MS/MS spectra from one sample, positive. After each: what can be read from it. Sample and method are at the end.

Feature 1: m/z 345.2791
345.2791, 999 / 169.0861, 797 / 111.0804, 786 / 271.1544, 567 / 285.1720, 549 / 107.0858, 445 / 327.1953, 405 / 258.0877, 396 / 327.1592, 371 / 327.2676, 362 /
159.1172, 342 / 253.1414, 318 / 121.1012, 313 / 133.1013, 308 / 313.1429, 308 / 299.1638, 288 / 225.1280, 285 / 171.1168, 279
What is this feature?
By mass alone: 171.1168 C13H15+, 159.1172 C12H15+, 133.1013 C10H13+, 121.1012 C9H13+, 111.0804 C7H11O+, 107.0858 C8H11+. Eluted at 8.6 min.

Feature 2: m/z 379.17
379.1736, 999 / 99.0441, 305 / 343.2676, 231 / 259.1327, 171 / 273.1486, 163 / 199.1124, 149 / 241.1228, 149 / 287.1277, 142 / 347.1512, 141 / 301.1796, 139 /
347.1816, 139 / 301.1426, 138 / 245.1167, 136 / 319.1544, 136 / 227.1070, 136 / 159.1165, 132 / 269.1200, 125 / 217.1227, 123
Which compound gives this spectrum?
Probably not a sample metabolite as such: calcium adduct ion, CaC15H33NO5S+. (p = 0.52). Eluted at 9.2 min.

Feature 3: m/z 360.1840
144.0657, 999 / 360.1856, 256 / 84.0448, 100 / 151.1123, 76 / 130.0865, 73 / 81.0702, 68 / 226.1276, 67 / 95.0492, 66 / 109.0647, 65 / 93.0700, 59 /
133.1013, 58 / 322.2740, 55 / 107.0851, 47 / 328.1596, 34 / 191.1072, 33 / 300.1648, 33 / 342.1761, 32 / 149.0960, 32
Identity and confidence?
By mass alone: 151.1123 C10H15O+, 144.0657 C6H10NO3+, 133.1013 C10H13+, 130.0865 C6H12NO2+, 109.0647 C7H9O+, 95.0492 C6H7O+, 93.0700 C7H9+, 84.0448 C4H6NO+, 81.0702 C6H9+. Eluted at 9.6 min.

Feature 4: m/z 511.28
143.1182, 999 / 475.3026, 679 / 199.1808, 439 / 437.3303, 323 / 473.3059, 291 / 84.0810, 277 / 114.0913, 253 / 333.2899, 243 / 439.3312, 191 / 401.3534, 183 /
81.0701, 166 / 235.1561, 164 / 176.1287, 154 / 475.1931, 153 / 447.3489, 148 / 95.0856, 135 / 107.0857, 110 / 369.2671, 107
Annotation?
By mass alone: 143.1182 C7H15N2O+, 114.0913 C6H12NO+, 107.0857 C8H11+, 95.0856 C7H11+, 84.0810 C5H10N+, 81.0701 C6H9+. Often a marker: 84.0810 (lysine or pipecolate immonium); isomers are possible. Eluted at 9.8 min.

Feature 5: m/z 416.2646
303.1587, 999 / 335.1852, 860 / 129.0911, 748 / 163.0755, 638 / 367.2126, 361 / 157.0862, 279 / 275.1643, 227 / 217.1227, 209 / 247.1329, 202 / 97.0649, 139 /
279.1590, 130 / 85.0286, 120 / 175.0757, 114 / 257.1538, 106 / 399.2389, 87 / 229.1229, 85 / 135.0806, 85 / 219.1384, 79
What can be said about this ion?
By mass alone: 135.0806 C9H11O+, 129.0911 C7H13O2+, 97.0649 C6H9O+, 85.0286 C4H5O2+. Eluted at 9.9 min.

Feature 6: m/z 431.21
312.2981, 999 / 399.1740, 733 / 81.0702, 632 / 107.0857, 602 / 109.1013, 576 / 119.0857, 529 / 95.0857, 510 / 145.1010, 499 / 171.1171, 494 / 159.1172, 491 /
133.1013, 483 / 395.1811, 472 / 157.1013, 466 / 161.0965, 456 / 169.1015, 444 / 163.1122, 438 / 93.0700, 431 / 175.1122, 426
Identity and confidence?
By mass alone: 171.1171 C13H15+, 169.1015 C13H13+, 163.1122 C11H15O+, 159.1172 C12H15+, 133.1013 C10H13+, 119.0857 C9H11+, 109.1013 C8H13+, 107.0857 C8H11+, 95.0857 C7H11+, 93.0700 C7H9+, 81.0702 C6H9+. Eluted at 10.3 min.

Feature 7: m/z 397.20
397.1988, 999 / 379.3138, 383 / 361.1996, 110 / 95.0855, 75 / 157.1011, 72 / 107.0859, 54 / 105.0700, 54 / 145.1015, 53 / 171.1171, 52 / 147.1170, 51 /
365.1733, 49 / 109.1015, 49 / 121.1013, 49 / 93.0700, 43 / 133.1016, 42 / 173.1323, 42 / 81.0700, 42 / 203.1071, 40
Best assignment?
By mass alone: 173.1323 C13H17+, 171.1171 C13H15+, 147.1170 C11H15+, 133.1016 C10H13+, 121.1013 C9H13+, 109.1015 C8H13+, 107.0859 C8H11+, 105.0700 C8H9+, 95.0855 C7H11+, 93.0700 C7H9+, 81.0700 C6H9+. Eluted at 10.5 min.

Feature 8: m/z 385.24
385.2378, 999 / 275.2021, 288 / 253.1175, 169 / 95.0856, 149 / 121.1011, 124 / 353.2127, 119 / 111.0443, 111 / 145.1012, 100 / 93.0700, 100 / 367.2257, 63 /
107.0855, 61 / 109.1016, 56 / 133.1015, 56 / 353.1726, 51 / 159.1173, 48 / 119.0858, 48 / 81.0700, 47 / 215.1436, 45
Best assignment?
By mass alone: 159.1173 C12H15+, 133.1015 C10H13+, 121.1011 C9H13+, 119.0858 C9H11+, 111.0443 C6H7O2+, 109.1016 C8H13+, 107.0855 C8H11+, 95.0856 C7H11+, 93.0700 C7H9+, 81.0700 C6H9+. Eluted at 10.8 min.

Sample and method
Source given for the study: environmental samples
Instrument: Q Exactive
Sample metadata: extract: PPL solid-phase extraction, methanol elution; latitude and longitude as deposited: 34.85 N, 121.52 W; material: seawater dissolved organic matter; method: C18 reverse phase, positive ESI, Q Exactive
Title: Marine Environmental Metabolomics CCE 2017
